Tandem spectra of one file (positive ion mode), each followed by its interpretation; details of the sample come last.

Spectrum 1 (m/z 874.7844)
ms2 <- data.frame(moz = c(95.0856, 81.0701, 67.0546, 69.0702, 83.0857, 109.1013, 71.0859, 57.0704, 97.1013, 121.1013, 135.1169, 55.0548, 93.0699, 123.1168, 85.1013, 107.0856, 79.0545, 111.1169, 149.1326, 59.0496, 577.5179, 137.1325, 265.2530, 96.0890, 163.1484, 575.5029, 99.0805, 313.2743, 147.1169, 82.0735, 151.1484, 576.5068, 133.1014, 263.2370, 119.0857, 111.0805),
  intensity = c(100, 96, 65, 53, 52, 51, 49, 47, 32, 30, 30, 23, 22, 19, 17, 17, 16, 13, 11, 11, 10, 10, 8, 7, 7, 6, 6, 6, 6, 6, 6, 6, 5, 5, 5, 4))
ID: Tentative composition C55H104NO6+. tR 387 s.

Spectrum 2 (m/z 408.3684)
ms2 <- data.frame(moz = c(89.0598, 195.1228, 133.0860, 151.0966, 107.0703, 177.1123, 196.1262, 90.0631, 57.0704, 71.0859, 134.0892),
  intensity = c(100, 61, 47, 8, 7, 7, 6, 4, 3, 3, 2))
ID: [M+NH4]+ of C22H46O5; a weak lead is 2-[2-[2-(2-tetradecoxyethoxy)ethoxy]ethoxy]ethanol, CCCCCCCCCCCCCCOCCOCCOCCOCCO or something close to it. Class: Organooxygen compounds. Estimated probability 0.65. tR 383 s.
Chance of each structure for C22H46O5 [M+NH4]+: 2-[2-[2-(2-tetradecoxyethoxy)ethoxy]ethoxy]ethanol, CCCCCCCCCCCCCCOCCOCCOCCOCCO, p=65%; none of these, p=35%

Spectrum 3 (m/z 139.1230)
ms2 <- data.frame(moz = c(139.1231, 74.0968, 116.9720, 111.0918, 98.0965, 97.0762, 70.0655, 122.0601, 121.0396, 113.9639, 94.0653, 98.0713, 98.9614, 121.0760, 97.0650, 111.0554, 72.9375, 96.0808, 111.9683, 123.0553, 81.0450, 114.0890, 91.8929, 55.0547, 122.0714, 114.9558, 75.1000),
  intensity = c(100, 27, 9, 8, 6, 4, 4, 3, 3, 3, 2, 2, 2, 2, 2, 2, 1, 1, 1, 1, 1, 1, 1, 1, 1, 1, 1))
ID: Mass differences fit C2H4 to 111.0918, C3H6 to 97.0762. Tentative composition C8H15N2+. Estimated probability 0.74. tR 397 s.

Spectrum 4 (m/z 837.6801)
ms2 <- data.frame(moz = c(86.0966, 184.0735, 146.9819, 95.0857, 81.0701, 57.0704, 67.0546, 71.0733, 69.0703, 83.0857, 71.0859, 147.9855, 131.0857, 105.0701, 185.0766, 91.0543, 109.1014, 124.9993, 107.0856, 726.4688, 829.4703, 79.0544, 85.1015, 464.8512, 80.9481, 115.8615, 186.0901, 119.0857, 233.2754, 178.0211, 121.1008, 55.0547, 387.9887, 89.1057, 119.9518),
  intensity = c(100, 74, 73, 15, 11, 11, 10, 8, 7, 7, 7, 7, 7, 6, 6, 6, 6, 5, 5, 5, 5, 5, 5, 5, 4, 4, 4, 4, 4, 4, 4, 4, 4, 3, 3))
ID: Fragments with one fitting formula: 95.0857 C7H11+, 86.0966 C5H12N+, 83.0857 C6H11+, 81.0701 C6H9+, 71.0859 C5H11+, 69.0703 C5H9+, 67.0546 C5H7+, 57.0704 C4H9+. tR 389 s.

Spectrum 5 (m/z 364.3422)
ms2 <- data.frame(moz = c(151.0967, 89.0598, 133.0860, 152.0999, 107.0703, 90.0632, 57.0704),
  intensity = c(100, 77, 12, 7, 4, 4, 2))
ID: [M+NH4]+ of C20H42O4; a weak lead is 2-[2-(2-tetradecoxyethoxy)ethoxy]ethanol, CCCCCCCCCCCCCCOCCOCCOCCO or something close to it. Estimated probability 0.59. tR 384 s.
Chance of each structure for C20H42O4 [M+NH4]+: 2-[2-(2-tetradecoxyethoxy)ethoxy]ethanol, CCCCCCCCCCCCCCOCCOCCOCCO, p=59%; none of these, p=41%

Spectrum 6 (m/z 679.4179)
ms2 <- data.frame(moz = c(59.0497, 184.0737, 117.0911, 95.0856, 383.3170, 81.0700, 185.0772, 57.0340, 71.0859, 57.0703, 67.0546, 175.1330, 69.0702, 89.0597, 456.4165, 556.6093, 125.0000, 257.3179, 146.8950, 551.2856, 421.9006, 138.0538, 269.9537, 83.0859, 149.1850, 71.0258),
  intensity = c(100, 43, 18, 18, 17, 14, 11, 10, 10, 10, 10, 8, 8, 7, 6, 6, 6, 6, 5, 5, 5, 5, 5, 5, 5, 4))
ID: Fragments with one fitting formula: 117.0911 C6H13O2+, 95.0856 C7H11+, 89.0597 C4H9O2+, 81.0700 C6H9+, 71.0859 C5H11+, 69.0702 C5H9+, 67.0546 C5H7+, 57.0703 C4H9+. tR 387 s.

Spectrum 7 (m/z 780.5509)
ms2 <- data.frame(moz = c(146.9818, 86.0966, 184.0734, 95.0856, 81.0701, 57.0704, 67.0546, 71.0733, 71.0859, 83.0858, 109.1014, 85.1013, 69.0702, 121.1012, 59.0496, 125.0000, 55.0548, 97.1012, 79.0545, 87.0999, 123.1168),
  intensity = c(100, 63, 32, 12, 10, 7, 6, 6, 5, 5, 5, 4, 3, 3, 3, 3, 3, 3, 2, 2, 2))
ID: Tentative composition C44H79NO8P+. Estimated probability 0.69. tR 403 s.

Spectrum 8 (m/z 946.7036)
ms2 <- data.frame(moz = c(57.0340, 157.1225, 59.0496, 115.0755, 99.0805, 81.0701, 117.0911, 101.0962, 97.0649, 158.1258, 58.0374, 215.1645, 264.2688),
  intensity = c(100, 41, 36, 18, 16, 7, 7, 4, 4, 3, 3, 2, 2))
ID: Fragments with one fitting formula: 157.1225 C9H17O2+, 117.0911 C6H13O2+, 115.0755 C6H11O2+, 99.0805 C6H11O+, 81.0701 C6H9+, 59.0496 C3H7O+, 57.0340 C3H5O+. tR 386 s.

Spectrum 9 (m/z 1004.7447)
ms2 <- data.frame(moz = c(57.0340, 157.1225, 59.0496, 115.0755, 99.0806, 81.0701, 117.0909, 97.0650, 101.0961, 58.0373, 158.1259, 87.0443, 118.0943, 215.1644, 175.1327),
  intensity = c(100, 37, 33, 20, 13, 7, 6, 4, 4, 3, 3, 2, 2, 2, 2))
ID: Fragments with one fitting formula: 157.1225 C9H17O2+, 117.0909 C6H13O2+, 115.0755 C6H11O2+, 99.0806 C6H11O+, 81.0701 C6H9+, 59.0496 C3H7O+. tR 396 s.

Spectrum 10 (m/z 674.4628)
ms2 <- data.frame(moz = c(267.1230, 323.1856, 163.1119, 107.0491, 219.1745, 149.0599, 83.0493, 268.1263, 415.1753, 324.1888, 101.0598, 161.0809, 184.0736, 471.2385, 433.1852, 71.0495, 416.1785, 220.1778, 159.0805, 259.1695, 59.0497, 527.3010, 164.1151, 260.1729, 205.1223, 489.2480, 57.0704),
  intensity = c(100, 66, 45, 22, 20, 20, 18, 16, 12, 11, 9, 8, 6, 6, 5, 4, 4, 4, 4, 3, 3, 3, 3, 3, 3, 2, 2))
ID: [M+NH4]+ of C39H60O8, probably CC(C)(C)c1cc(CCC(=O)OCC(CO)(CO)COC(=O)CCc2cc(C(C)(C)C)c(O)c(C(C)(C)C)c2)cc(C(C)(C)C)c1O. Estimated probability 0.75. tR 386 s.
Chance of each structure for C39H60O8 [M+NH4]+: CC(C)(C)c1cc(CCC(=O)OCC(CO)(CO)COC(=O)CCc2cc(C(C)(C)C)c(O)c(C(C)(C)C)c2)cc(C(C)(C)C)c1O, p=75%; none of these, p=25%

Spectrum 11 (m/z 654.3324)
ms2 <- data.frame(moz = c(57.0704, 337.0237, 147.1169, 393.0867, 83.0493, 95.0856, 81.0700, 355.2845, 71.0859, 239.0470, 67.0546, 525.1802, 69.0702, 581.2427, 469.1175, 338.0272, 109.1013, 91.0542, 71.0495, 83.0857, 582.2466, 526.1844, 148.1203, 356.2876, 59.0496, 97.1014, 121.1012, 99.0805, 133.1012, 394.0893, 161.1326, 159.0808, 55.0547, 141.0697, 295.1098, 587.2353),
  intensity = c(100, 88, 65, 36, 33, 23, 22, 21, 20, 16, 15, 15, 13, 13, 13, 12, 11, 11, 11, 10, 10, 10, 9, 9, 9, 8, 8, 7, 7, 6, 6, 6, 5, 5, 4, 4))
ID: Likely formula C33H50O8P2 ([M+NH4]+, ion C33H54NO8P2+). Estimated probability 0.72. tR 391 s.
Chance of each structure for C33H50O8P2 [M+NH4]+: CC(C)(C)c1ccc(OP2(=O)OCC3(CO2)COP(=O)(Oc2ccc(C(C)(C)C)cc2C(C)(C)C)OC3)c(C(C)(C)C)c1, p=39%; none of these, p=61%

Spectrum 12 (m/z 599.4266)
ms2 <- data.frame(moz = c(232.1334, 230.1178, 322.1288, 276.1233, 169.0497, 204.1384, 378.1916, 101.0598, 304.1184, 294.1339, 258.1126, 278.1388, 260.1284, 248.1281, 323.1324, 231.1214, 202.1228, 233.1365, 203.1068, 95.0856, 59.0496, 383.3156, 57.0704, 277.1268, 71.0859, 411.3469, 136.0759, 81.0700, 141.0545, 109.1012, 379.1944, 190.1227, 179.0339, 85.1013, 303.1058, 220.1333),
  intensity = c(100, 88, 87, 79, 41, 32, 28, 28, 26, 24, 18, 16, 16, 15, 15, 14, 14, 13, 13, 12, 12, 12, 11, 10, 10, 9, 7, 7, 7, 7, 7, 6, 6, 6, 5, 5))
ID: Tentative composition C32H59N2O8+. Another ion of the same compound would help confirm this. Estimated probability 0.54. tR 405 s.

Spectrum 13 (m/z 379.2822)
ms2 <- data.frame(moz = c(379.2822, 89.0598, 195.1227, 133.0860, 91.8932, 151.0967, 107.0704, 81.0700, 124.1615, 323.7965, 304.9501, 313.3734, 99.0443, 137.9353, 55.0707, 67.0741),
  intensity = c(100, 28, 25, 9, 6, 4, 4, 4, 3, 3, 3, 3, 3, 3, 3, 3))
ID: Composition C21H40NaO4+; not identified further. A better scan would help confirm this. tR 388 s.

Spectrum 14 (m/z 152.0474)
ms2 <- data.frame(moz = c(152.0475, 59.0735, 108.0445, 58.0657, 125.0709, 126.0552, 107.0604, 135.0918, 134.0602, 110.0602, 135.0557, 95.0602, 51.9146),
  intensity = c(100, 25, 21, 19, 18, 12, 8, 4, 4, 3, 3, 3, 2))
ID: Composition C6H11KNO+; not identified further. Another ion of the same compound would help confirm this. tR 397 s.

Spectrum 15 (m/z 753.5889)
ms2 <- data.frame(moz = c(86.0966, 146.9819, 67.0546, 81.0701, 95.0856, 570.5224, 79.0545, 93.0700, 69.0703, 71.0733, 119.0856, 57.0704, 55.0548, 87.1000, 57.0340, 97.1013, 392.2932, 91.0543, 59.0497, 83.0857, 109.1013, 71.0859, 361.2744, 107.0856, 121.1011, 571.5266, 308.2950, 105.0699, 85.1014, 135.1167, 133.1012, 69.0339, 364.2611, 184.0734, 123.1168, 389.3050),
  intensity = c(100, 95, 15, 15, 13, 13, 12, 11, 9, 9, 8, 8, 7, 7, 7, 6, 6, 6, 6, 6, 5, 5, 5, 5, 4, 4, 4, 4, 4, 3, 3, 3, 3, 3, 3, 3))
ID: Tentatively the lipid SM 36:1;O2 (C41H83N2O6P, [M+Na]+). Estimated probability 0.54. tR 386 s.

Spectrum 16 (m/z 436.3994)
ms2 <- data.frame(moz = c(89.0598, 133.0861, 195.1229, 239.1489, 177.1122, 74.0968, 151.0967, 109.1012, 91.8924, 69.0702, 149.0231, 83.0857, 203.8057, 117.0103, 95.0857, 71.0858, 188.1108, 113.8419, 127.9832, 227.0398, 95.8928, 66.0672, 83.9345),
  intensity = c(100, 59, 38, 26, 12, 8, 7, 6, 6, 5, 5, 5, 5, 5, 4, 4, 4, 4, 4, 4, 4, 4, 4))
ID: [M+NH4]+ of C24H50O5; a weak lead is 2-[2-[2-(2-hexadecoxyethoxy)ethoxy]ethoxy]ethanol, CCCCCCCCCCCCCCCCOCCOCCOCCOCCO or something close to it. Estimated probability 0.69. tR 385 s.
Chance of each structure for C24H50O5 [M+NH4]+: 2-[2-[2-(2-hexadecoxyethoxy)ethoxy]ethoxy]ethanol, CCCCCCCCCCCCCCCCOCCOCCOCCOCCO, p=69%; none of these, p=31%

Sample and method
Organism or sample type: Homo sapiens
Acquired on: Q Exactive
Material: human milk
Keywords: Human milk, Breastmilk
Accession: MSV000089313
